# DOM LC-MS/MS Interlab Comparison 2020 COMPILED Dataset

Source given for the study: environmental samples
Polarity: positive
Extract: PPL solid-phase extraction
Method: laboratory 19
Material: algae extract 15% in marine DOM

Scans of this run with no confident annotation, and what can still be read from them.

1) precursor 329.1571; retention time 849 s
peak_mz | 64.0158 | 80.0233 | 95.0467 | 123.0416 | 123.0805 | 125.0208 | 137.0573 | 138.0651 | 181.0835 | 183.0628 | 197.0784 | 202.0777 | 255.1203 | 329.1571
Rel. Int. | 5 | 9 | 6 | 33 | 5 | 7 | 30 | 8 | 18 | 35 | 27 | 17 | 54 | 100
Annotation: Likely formula C14H26O7 ([M+Na]+, ion C14H26NaO7+). Confidence 0.81.
Peaks:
  329.1571: C14H26NaO7+ precursor
  255.1203: C11H20NaO5+
  197.0784: C8H14NaO4+
  183.0628: C7H12NaO4+
  181.0835: C8H14NaO3+
  137.0573: C6H10NaO2+
  125.0208: C4H6NaO3+
  123.0416: C5H8NaO2+
  95.0467: C4H8NaO+

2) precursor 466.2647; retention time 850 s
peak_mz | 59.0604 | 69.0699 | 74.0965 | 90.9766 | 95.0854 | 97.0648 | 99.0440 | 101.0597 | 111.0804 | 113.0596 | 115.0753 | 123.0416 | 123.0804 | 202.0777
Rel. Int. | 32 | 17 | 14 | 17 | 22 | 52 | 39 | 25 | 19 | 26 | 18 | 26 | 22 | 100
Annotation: Likely formula C21H36O10 ([M+NH4]+, ion C21H40NO10+). This scan alone may not settle the call. Confidence 0.85.
Peaks:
  115.0753: C6H11O2+
  113.0596: C6H9O2+
  111.0804: C7H11O+
  101.0597: C5H9O2+
  99.0440: C5H7O2+
  97.0648: C6H9O+
  95.0854: C7H11+
  69.0699: C5H9+

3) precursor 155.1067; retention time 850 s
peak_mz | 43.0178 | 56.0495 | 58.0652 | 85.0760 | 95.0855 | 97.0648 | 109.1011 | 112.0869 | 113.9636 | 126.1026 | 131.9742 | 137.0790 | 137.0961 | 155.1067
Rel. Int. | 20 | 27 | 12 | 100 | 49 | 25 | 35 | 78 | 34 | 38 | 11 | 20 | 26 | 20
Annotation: Likely formula C9H14O2 ([M+H]+, ion C9H15O2+).

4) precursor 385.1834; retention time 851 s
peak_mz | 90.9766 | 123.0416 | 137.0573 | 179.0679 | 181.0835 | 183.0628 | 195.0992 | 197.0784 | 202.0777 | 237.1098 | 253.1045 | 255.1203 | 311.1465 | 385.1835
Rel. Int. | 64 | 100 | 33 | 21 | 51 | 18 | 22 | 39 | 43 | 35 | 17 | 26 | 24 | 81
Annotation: Likely formula C17H30O8 ([M+Na]+, ion C17H30NaO8+). Confidence 0.86.
Peaks:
  385.1835: C17H30NaO8+ precursor
  311.1465: C14H24NaO6+
  255.1203: C11H20NaO5+
  253.1045: C11H18NaO5+
  237.1098: C11H18NaO4+
  197.0784: C8H14NaO4+
  195.0992: C9H16NaO3+
  183.0628: C7H12NaO4+
  181.0835: C8H14NaO3+
  179.0679: C8H12NaO3+
  137.0573: C6H10NaO2+
  123.0416: C5H8NaO2+

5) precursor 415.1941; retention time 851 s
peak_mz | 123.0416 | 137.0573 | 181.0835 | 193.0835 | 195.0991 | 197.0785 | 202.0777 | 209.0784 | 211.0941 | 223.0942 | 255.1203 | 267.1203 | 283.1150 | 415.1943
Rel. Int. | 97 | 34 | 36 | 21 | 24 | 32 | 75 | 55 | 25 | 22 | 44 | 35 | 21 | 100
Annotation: Likely formula C18H32O9 ([M+Na]+, ion C18H32NaO9+). Confidence 0.74.
Peaks:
  415.1943: C18H32NaO9+ precursor
  283.1150: C12H20NaO6+
  267.1203: C12H20NaO5+
  255.1203: C11H20NaO5+
  223.0942: C10H16NaO4+
  211.0941: C9H16NaO4+
  209.0784: C9H14NaO4+
  197.0785: C8H14NaO4+
  195.0991: C9H16NaO3+
  193.0835: C9H14NaO3+
  181.0835: C8H14NaO3+
  137.0573: C6H10NaO2+
  123.0416: C5H8NaO2+

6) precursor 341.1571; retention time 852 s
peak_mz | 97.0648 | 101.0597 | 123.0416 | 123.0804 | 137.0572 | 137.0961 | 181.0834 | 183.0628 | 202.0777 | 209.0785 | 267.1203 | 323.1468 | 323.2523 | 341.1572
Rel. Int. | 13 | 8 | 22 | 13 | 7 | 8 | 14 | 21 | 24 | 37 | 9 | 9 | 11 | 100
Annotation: Likely formula C15H26O7 ([M+Na]+, ion C15H26NaO7+). Confidence 0.81.
Peaks:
  341.1572: C15H26NaO7+ precursor
  323.1468: C15H24NaO6+
  267.1203: C12H20NaO5+
  209.0785: C9H14NaO4+
  183.0628: C7H12NaO4+
  181.0834: C8H14NaO3+
  137.0961: C9H13O+
  137.0572: C6H10NaO2+
  123.0416: C5H8NaO2+
  101.0597: C5H9O2+
  97.0648: C6H9O+

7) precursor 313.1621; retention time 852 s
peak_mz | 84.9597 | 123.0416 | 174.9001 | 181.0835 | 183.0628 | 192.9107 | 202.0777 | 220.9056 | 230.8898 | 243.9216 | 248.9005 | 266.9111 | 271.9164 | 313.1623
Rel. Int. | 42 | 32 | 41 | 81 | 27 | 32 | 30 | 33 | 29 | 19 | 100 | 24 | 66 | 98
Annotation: Likely formula C14H26O6 ([M+Na]+, ion C14H26NaO6+). Some main peaks are unassigned, so the spectrum may be mixed.

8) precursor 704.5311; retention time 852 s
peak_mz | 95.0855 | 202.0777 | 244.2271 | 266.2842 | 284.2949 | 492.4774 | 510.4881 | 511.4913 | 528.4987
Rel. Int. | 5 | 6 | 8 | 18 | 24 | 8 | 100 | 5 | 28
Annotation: Tentatively Alpha-Galactouronosylceramide II, CCCCCCCCCCCCCCCC(O)C(COC1OC(C(=O)O)C(O)C(O)C1O)NC(=O)C(O)CCCCCCCCCCCC or a related isomer (C38H73NO10, [M+H]+). Confidence 0.69.
Peaks:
  528.4987: C32H66NO4+
  510.4881: C32H64NO3+
  492.4774: C32H62NO2+
  284.2949: C18H38NO+
  266.2842: C18H36N+
  244.2271: C14H30NO2+
  95.0855: C7H11+
Ranked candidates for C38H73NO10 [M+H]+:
  Alpha-Galactouronosylceramide II, CCCCCCCCCCCCCCCC(O)C(COC1OC(C(=O)O)C(O)C(O)C1O)NC(=O)C(O)CCCCCCCCCCCC 69%
  none of these 31%

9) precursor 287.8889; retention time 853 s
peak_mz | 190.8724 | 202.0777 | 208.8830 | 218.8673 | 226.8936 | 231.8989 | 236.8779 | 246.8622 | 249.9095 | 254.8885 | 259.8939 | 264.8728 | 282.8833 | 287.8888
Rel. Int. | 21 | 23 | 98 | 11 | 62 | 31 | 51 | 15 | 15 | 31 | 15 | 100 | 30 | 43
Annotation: Reads as inorganic or metal-containing ion. Confidence 0.80.

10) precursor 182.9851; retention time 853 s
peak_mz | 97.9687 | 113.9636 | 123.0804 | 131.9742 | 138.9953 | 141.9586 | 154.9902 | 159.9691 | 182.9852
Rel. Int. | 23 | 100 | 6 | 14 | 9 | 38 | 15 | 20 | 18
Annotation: Reads as inorganic or metal-containing ion. Confidence 0.80.

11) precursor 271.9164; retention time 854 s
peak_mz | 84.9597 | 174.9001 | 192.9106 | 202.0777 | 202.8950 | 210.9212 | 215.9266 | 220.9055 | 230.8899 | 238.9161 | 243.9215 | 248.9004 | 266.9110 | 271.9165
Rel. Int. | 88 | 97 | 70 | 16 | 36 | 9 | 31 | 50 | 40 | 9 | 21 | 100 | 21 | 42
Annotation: Reads as inorganic or metal-containing ion. Confidence 0.80.

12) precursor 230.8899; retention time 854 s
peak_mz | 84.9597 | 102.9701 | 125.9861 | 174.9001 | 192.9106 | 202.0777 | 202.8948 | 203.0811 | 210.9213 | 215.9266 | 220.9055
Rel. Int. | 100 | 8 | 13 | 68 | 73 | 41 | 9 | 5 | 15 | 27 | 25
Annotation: Reads as inorganic or metal-containing ion. This scan alone may not settle the call. Confidence 0.78.

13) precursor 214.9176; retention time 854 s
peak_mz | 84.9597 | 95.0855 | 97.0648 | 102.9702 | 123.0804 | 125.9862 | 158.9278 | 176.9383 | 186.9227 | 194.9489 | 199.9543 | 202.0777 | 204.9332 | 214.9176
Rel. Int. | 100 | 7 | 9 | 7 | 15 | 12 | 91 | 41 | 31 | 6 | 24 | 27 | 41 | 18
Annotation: Mass differences fit CO to 186.9227. No formula scored well. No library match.

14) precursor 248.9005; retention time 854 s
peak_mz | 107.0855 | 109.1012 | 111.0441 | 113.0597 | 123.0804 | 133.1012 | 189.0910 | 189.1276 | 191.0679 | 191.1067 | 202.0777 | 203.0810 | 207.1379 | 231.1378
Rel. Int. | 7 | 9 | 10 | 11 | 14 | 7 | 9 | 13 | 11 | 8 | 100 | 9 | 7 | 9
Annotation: No formula scored well. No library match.

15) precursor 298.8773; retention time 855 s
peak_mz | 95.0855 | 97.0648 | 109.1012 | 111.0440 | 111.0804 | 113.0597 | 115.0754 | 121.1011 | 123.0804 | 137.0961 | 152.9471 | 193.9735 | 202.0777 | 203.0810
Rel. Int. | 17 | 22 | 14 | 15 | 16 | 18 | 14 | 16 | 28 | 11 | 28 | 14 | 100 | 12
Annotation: Fragments with one fitting formula: 97.0648 C6H9O+, 95.0855 C7H11+. No formula scored well. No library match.
